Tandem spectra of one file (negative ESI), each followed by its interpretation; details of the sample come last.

MsmsSpectrum(spectrum_id=1, prec_mz=419.2287, energy=30, mass=[59.014,87.009,89.988,113.060,344.233], intensity=[10000,3140,2021,3533,2408], ann=["C2H3O2-","C3H3O3-","","C6H9O2-",""])
Call: The ion is C20H35O9-. A better scan would help confirm this. The spectrum may be mixed. Eluted at 369 s.

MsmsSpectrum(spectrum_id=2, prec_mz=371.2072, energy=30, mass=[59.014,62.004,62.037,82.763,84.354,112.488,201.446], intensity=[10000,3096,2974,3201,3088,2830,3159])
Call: Tentative composition C19H31O7-. Some main peaks are unassigned, so the spectrum may be mixed. The spectrum may be mixed. Eluted at 369 s.

MsmsSpectrum(spectrum_id=3, prec_mz=385.1865, energy=30, mass=[59.014,87.009,113.061,180.779,320.398], intensity=[10000,6284,7603,5645,5322], ann=["C2H3O2-","C3H3O3-","C6H9O2-","",""])
Call: Tentative composition C19H29O8-. The spectrum may be mixed. Eluted at 369 s.

MsmsSpectrum(spectrum_id=4, prec_mz=489.2337, energy=30, mass=[59.014,65.880,80.250,86.460,87.009,95.347], intensity=[10000,3098,3330,3098,4021,2747], ann=["C2H3O2-","","","","C3H3O3-",""])
Call: Tentative composition C23H37O11-. This ion alone may not settle the call. The spectrum may be mixed. Eluted at 369 s.

MsmsSpectrum(spectrum_id=5, prec_mz=405.1761, precursor_charge="1-", energy=30, mass=[59.014,97.066,116.859,116.869,160.815,372.795], intensity=[10000,2996,2786,3127,2649,3340], ann=["C2H3O2-","C6H9O-","","","",""])
Call: The ion is C18H29O10-. A better scan would help confirm this. The spectrum may be mixed. Eluted at 369 s.

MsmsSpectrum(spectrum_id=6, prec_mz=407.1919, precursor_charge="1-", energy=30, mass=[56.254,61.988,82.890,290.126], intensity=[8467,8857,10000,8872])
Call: Tentative composition C18H31O10-. A better scan would help confirm this. Some main peaks are unassigned, so the spectrum may be mixed. Eluted at 369 s.

MsmsSpectrum(spectrum_id=7, prec_mz=379.1968, energy=30, mass=[57.034,59.014,61.988,73.029,97.066,283.264], intensity=[6328,4653,5703,5220,3977,10000], ann=["C3H5O-","C2H3O2-","","C3H5O2-","C6H9O-",""])
Call: The ion is C17H31O9-. This ion alone may not settle the call. Eluted at 369 s.

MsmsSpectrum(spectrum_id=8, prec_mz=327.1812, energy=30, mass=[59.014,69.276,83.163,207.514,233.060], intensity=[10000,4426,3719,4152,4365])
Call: The ion is C17H27O6-. A better scan would help confirm this. The spectrum may be mixed. Eluted at 370 s.

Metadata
Mass spectrometer: Thermo Orbitrap ID-X Tribrid
Run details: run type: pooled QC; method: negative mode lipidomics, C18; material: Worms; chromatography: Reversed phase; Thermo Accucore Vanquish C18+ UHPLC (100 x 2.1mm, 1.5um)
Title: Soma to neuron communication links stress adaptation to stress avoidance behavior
